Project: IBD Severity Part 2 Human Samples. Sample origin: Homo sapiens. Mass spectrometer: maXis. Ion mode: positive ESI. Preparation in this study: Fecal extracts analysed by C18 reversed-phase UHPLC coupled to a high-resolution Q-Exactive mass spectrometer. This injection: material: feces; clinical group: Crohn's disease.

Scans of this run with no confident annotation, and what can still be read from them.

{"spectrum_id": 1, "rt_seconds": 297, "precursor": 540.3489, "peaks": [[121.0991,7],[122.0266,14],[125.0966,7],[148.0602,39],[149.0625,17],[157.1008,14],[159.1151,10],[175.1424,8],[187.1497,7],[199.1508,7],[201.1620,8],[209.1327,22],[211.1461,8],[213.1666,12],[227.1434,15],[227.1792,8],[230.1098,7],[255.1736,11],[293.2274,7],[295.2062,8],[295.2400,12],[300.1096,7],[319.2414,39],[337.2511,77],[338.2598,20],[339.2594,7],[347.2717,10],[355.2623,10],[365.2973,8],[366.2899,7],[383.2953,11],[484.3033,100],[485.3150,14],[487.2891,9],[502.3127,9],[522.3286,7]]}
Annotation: Best ion formula, uncertain: C29H50NO8+.

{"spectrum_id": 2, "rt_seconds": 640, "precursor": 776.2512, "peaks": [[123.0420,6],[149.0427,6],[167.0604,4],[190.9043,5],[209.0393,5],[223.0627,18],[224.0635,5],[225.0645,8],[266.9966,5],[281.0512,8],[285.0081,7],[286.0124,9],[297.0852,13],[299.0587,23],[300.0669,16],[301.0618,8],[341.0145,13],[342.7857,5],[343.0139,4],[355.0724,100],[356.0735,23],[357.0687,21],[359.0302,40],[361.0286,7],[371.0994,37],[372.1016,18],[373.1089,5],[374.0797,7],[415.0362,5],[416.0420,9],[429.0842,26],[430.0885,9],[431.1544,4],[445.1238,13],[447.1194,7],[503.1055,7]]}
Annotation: Reads as siloxane background ion. (p = 0.95)

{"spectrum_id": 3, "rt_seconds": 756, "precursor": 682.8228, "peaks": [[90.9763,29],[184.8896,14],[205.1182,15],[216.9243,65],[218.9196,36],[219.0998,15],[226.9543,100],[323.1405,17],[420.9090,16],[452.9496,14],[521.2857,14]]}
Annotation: Reads as inorganic or metal-containing ion. (p = 0.80)

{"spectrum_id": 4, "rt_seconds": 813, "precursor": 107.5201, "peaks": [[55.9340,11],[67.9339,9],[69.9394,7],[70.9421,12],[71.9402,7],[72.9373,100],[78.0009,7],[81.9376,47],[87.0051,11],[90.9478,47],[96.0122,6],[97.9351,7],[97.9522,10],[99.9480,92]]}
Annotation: Reads as inorganic or metal-containing ion. (p = 0.80)
